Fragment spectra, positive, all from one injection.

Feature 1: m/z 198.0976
    74.0972[100]
    85.0291[11] C4H5O2+ (C2H11NO4 lost)
    100.0764[30]
    109.0765[9]
    110.0606[10]
    121.0766[20]
    135.0922[17]
    163.0870[32]
    170.0829[16]
    181.0981[21]
Interpretation: Best ion formula, uncertain: C6H16NO6+. Retention time: 3.3 min.

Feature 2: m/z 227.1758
    70.0659[20] C4H8N+ (C8H15NO2 lost)
    96.0450[17] C5H6NO+ (C7H17NO lost)
    100.1128[100] C6H14N+ (C6H9NO2 lost)
    109.1019[16] C8H13+ (C4H10N2O2 lost)
    114.9620[26]
    139.0755[13] C8H11O2+ (C4H12N2 lost)
    209.1680[18]
    210.0772[21]
    210.1129[24]
    227.1766[58] C12H23N2O2+ (precursor)
Interpretation: Best ion formula, uncertain: C12H23N2O2+. Retention time: 3.5 min.

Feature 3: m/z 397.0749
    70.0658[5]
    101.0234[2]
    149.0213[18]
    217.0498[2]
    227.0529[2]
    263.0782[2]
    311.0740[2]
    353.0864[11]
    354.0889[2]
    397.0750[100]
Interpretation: Mass differences fit CO2 to 353.0864. By mass alone: 101.0234 C4H5O3+, 70.0658 C4H8N+. Commonly read as 70.0658 (proline immonium), though other structures fit. Retention time: 3.4 min.

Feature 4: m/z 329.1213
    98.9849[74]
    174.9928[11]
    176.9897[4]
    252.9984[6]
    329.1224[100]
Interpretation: Best ion formula, uncertain: C13H22NaO8+. Retention time: 3.3 min.

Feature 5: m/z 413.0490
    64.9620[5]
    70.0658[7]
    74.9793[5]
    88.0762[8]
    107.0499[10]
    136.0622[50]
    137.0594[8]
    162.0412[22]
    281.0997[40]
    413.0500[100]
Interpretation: By mass alone: 136.0622 C5H6N5+, 107.0499 C7H7O+, 88.0762 C4H10NO+, 70.0658 C4H8N+. Commonly read as 136.0622 (protonated adenine), though other structures fit. Retention time: 3.4 min.

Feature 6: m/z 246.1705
    81.0344[60] C5H5O+ (C7H19NO3 lost)
    85.0288[38] C4H5O2+ (C8H19NO2 lost)
    85.0654[31] C5H9O+ (C7H15NO3 lost)
    99.0447[31] C5H7O2+ (C7H17NO2 lost)
    107.0498[93] C7H7O+ (C5H17NO3 lost)
    109.0289[39] C6H5O2+ (C6H19NO2 lost)
    127.0395[61] C6H7O3+ (C6H17NO lost)
    141.0549[58]
    141.1026[100]
    228.1232[31]
Interpretation: Best ion formula, uncertain: C12H24NO4+. This spectrum alone may not be enough to confirm it. Retention time: 3.1 min.
Possible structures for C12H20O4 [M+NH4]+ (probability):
11-hydroxy-9,10-dihydrojasmonic acid, CC(O)CCCC1C(=O)CCC1CC(=O)O: 0.12
not listed: 0.88

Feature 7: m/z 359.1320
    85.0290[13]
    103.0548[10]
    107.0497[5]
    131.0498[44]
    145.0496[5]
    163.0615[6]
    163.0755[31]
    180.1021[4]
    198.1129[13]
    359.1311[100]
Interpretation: By mass alone: 107.0497 C7H7O+, 103.0548 C8H7+, 85.0290 C4H5O2+. Retention time: 3.4 min.

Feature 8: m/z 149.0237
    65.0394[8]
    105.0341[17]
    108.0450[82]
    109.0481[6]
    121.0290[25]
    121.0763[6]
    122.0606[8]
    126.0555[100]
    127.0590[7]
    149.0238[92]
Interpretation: Best ion formula, uncertain: C8H5O3+. This ion alone may not settle the call. Retention time: 3.4 min.

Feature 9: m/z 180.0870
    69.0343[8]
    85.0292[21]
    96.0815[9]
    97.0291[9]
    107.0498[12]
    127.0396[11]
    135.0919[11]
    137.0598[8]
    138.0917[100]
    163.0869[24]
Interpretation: Best ion formula, uncertain: C6H14NO5+. Some main peaks are unassigned, so the spectrum may be mixed. Retention time: 3.3 min.

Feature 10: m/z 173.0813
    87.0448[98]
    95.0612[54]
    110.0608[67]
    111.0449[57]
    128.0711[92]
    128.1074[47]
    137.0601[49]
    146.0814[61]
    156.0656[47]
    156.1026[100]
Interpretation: The ion at 87.0448 would be the monomer if this is a proton-bound dimer. Mass differences fit 2 H2O to 137.0601. By mass alone: 128.0711 C6H10NO2+, 111.0449 C6H7O2+, 110.0608 C6H8NO+, 95.0612 C5H7N2+, 87.0448 C4H7O2+. Retention time: 3.2 min.

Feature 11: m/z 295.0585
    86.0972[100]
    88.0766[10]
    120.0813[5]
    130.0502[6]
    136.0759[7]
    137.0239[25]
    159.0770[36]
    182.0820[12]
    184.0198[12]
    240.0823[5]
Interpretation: By mass alone: 159.0770 C6H11N2O3+, 130.0502 C5H8NO3+, 88.0766 C4H10NO+, 86.0972 C5H12N+. Commonly read as 86.0972 (leucine or isoleucine immonium), though other structures fit. Retention time: 3.3 min.

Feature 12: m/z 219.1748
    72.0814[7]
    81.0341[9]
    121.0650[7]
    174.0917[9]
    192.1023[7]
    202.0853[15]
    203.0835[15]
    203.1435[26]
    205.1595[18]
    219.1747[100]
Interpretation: Best ion formula, uncertain: C15H23O+. Retention time: 3.3 min.

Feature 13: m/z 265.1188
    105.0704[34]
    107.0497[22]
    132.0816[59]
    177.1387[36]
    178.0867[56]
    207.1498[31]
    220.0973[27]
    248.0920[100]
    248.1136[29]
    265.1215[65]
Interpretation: Mass differences fit NH3 to 248.0920, CH3NO to 220.0973. By mass alone: 132.0816 C9H10N+, 107.0497 C7H7O+, 105.0704 C8H9+. Retention time: 3.3 min.

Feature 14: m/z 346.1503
    85.0292[24] C4H5O2+
    97.0290[7] C5H5O2+
    107.0498[100] C7H7O+
    108.0534[12]
    127.0396[10] C6H7O3+
    145.0496[10] C6H9O4+
    151.0391[5] C8H7O3+ (C7H17NO5 lost)
    167.0707[7] C9H11O3+ (C6H13NO5 lost)
    180.0872[8] C6H14NO5+ (C9H10O3 lost)
    346.1478[9] C15H24NO8+ (precursor)
Interpretation: [M+NH4]+ of C15H20O8; a weak lead is O=C(O)CCc1ccc(OC2OC(CO)C(O)C(O)C2O)cc1 or something close to it. Retention time: 3.3 min.
Possible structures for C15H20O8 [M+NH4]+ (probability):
O=C(O)CCc1ccc(OC2OC(CO)C(O)C(O)C2O)cc1: 0.56
COC(=O)Cc1ccc(OC2OC(CO)C(O)C(O)C2O)cc1: 0.11
Dihydromelilotoside, O=C(O)CCc1ccccc1OC1OC(CO)C(O)C(O)C1O: 0.04
not listed: 0.29

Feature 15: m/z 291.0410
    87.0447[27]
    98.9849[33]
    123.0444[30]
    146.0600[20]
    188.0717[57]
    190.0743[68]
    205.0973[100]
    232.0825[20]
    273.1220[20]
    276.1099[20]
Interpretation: By mass alone: 123.0444 C7H7O2+, 87.0447 C4H7O2+. Retention time: 3.1 min.

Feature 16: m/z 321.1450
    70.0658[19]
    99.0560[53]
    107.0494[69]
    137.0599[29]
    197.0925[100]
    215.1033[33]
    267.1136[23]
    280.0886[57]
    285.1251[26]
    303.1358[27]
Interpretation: Mass differences fit H2O to 303.1358, 2 H2O to 285.1251, 3 H2O to 267.1136. By mass alone: 107.0494 C7H7O+, 99.0560 C4H7N2O+, 70.0658 C4H8N+. Commonly read as 70.0658 (proline immonium), though other structures fit. Retention time: 3.4 min.

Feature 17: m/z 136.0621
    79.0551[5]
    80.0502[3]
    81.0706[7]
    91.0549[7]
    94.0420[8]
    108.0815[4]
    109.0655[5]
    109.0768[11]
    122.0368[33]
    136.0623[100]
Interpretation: Ion formula C5H6N5+; adduct and structure open. Retention time: 3.5 min.

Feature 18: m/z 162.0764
    60.0453[38] C2H6NO+ (C4H6O3 lost)
    69.0344[26] C4H5O+ (C2H7NO3 lost)
    85.0292[58] C4H5O2+ (C2H7NO2 lost)
    86.0244[24] C3H4NO2+ (C3H8O2 lost)
    98.0608[22] C5H8NO+ (CH2O2 + H2O lost)
    103.0549[51]
    116.0712[26] C5H10NO2+ (CH2O2 lost)
    131.0497[100]
    144.0660[80] C6H10NO3+ (H2O lost)
    162.0767[51] C6H12NO4+ (precursor)
Interpretation: Ion formula C6H12NO4+; adduct and structure open. Retention time: 3.2 min.
Possible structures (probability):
2-amino-3,4,5,6-tetrahydroxyhexanal, NC(C=O)C(O)C(O)C(O)CO as [M+H-H2O]+: 0.11
Glucosamine, NC1C(O)OC(CO)C(O)C1O as [M+H-H2O]+: 0.05
3-amino-2,3-dideoxy-scyllo-inosose, NC1CC(=O)C(O)C(O)C1O as [M+H]+: 0.03
not listed: 0.81

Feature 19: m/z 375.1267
    72.0815[3]
    107.0497[9] C7H7O+
    108.0533[3]
    137.0600[25] C8H9O2+
    138.0550[3]
    150.0920[4]
    289.1254[2]
    309.1813[4]
    331.1355[10]
    375.1269[100] C14H24NaO10+ (precursor)
Interpretation: Likely formula C14H24O10 ([M+Na]+, ion C14H24NaO10+). This ion alone may not settle the call. Retention time: 3.2 min.

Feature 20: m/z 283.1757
    89.0605[100] C4H9O2+ (C8H18O5 lost)
    105.0706[56] C8H9+ (C4H18O7 lost)
    114.9620[79]
    133.0863[45] C6H13O3+ (C6H14O4 lost)
    134.0980[19]
    171.0242[15]
    177.1127[12] C8H17O4+ (C4H10O3 lost)
    266.1045[12]
    266.1395[87]
    283.1772[23] C12H27O7+ (precursor)
Interpretation: Likely Hexaethylene glycol, OCCOCCOCCOCCOCCOCCO or a close isomer (C12H26O7, [M+H]+). Retention time: 3.3 min.
Possible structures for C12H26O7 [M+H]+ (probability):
Hexaethylene glycol, OCCOCCOCCOCCOCCOCCO: 0.31
not listed: 0.69

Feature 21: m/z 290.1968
    98.9851[22]
    105.0701[84] C8H9+ (C6H19NO5 lost)
    107.0497[27] C7H7O+ (C7H21NO4 lost)
    145.9666[24]
    151.0393[100] C8H7O3+ (C6H21NO2 lost)
    179.0701[42]
    180.9695[22]
    191.9723[91]
    245.9835[23]
    273.1227[22]
Interpretation: Best ion formula, uncertain: C14H28NO5+. Retention time: 3.5 min.

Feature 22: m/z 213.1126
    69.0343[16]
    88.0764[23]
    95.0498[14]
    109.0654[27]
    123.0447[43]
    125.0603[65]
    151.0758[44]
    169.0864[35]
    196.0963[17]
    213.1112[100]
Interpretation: By mass alone: 125.0603 C7H9O2+, 123.0447 C7H7O2+, 109.0654 C7H9O+, 95.0498 C6H7O+, 88.0764 C4H10NO+, 69.0343 C4H5O+. Retention time: 3.5 min.

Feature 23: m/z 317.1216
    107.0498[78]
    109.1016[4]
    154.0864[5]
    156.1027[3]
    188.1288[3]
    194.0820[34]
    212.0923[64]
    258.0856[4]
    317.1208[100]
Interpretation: Best ion formula, uncertain: C12H22NaO8+. This ion alone may not settle the call. Retention time: 3.3 min.

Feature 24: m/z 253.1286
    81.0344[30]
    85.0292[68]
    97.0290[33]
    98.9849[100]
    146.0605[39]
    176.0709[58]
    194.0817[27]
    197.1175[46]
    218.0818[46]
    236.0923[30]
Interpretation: Likely formula C10H20O7 ([M+H]+, ion C10H21O7+). Some main peaks are unassigned, so the spectrum may be mixed. Retention time: 3.3 min.

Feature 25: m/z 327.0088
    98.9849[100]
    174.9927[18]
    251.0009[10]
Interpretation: Best ion formula, uncertain: C9H19Cl3O4P+. Retention time: 3.4 min.

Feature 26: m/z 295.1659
    86.0972[100] C5H12N+
    88.0765[28] C4H10NO+
    136.0759[12] C8H10NO+ (C7H13NO3 lost)
    137.0238[21] C7H5O3+ (C8H18N2O lost)
    137.0596[10] C8H9O2+ (C7H14N2O2 lost)
    159.0769[28] C6H11N2O3+ (C9H12O lost)
    182.0819[16] C9H12NO3+ (C6H11NO lost)
    184.0200[41]
    240.0816[18]
    295.1653[25] C15H23N2O4+ (precursor)
Interpretation: Likely H-Leu-Tyr-OH, CC(C)CC(N)C(=O)NC(Cc1ccc(O)cc1)C(=O)O or a close isomer (C15H22N2O4, [M+H]+). Likely class: Carboxylic acids and derivatives. Retention time: 3.3 min.
Possible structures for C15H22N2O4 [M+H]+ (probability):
H-Leu-Tyr-OH, CC(C)CC(N)C(=O)NC(Cc1ccc(O)cc1)C(=O)O: 0.27
Ile-Tyr, CCC(C)C(N)C(=O)NC(Cc1ccc(O)cc1)C(=O)O: 0.08
not listed: 0.65

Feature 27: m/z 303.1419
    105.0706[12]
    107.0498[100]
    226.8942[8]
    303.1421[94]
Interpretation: By mass alone: 107.0498 C7H7O+, 105.0706 C8H9+. Ranked ion formulas (unconfirmed): C18H23O2S+ 0.41; C12H24NaO7+ 0.13. Retention time: 3.3 min.

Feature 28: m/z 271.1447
    81.0342[4] C5H5O+ (C11H14N2O lost)
    107.0498[100] C7H7O+ (C9H12N2O lost)
    165.1027[64] C9H13N2O+ (C7H6O lost)
    166.0727[7]
    166.1061[8]
    271.1453[59] C16H19N2O2+ (precursor)
Interpretation: Likely formula C16H18N2O2 ([M+H]+, ion C16H19N2O2+). Retention time: 3.2 min.

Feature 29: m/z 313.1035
    74.0608[13] C3H8NO+
    107.0497[7] C7H7O+
    120.0660[16] C4H10NO3+ (C9H7NO4 lost)
    137.0238[100] C7H5O3+ (C6H12N2O4 lost)
    138.0267[9]
    151.0392[19] C8H7O3+ (C5H10N2O4 lost)
    159.0770[34] C6H11N2O3+ (C7H6O4 lost)
    166.0501[13] C8H8NO3+ (C5H9NO4 lost)
    194.0448[24]
    295.0946[22] C13H15N2O6+ (H2O lost)
Interpretation: [M+H]+ of C13H16N2O7; a weak lead is CC(O)C(NC(=O)CNC(=O)c1cccc(O)c1O)C(=O)O or something close to it. Retention time: 3.4 min.
Possible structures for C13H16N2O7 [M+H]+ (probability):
CC(O)C(NC(=O)CNC(=O)c1cccc(O)c1O)C(=O)O: 0.34
not listed: 0.66

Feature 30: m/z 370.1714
    69.0343[13] C4H5O+
    70.0659[35]
    85.0292[51] C4H5O2+
    97.0292[48] C5H5O2+
    101.0239[96] C4H5O3+
    119.0344[27] C4H7O4+
    127.0395[27] C6H7O3+
    145.0500[33] C6H9O4+
    245.0663[29]
    263.0771[100]
Interpretation: Ion formula C14H28NO10+; adduct and structure open. Retention time: 3.3 min.

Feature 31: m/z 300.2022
    70.0660[7]
    84.0814[7]
    89.0605[89] C4H9O2+
    121.0647[8] C8H9O+ (C4H21NO6 lost)
    130.9391[8]
    133.0864[51] C6H13O3+ (C6H17NO4 lost)
    138.1276[10]
    206.0450[7]
    283.1758[100] C12H27O7+ (NH3 lost)
    284.1790[17]
Interpretation: [M+NH4]+ of C12H26O7; best candidate, uncertain: Hexaethylene glycol, OCCOCCOCCOCCOCCOCCO. Likely class: Organooxygen compounds. Retention time: 3.2 min.
Possible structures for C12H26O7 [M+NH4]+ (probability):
Hexaethylene glycol, OCCOCCOCCOCCOCCOCCO: 0.68
not listed: 0.32

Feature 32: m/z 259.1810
    81.0342[5] C5H5O+ (C11H18N2 lost)
    107.0498[6] C7H7O+ (C9H16N2 lost)
    121.0657[6] C8H9O+ (C8H14N2 lost)
    124.1001[26]
    139.1234[100] C8H15N2+ (C8H8O lost)
    140.1267[11]
    154.0979[7]
    215.0824[4]
    259.1805[9] C16H23N2O+ (precursor)
Interpretation: Best ion formula, uncertain: C16H23N2O+. Retention time: 3.3 min.

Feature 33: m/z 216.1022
    81.0342[7] C5H5O+ (C8H9NO lost)
    84.0815[16] C5H10N+ (C8H4O2 lost)
    107.0498[91] C7H7O+ (C6H7NO lost)
    108.0531[10]
    110.0606[100] C6H8NO+ (C7H6O lost)
    111.0640[8]
    128.0711[10] C6H10NO2+ (C7H4 lost)
    155.0708[6]
    170.0817[18]
    173.0819[5]
Interpretation: Likely formula C13H13NO2 ([M+H]+, ion C13H14NO2+). Retention time: 3.3 min.

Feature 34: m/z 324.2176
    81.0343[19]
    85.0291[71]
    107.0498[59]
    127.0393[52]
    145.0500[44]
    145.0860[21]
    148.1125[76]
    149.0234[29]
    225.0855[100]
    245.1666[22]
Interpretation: By mass alone: 148.1125 C10H14N+, 145.0500 C6H9O4+, 127.0393 C6H7O3+, 107.0498 C7H7O+, 85.0291 C4H5O2+, 81.0343 C5H5O+. Retention time: 3.4 min.

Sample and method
Organism: Cyrtopodium glutiniferum
Mass spectrometer: Q Exactive Plus
Preparation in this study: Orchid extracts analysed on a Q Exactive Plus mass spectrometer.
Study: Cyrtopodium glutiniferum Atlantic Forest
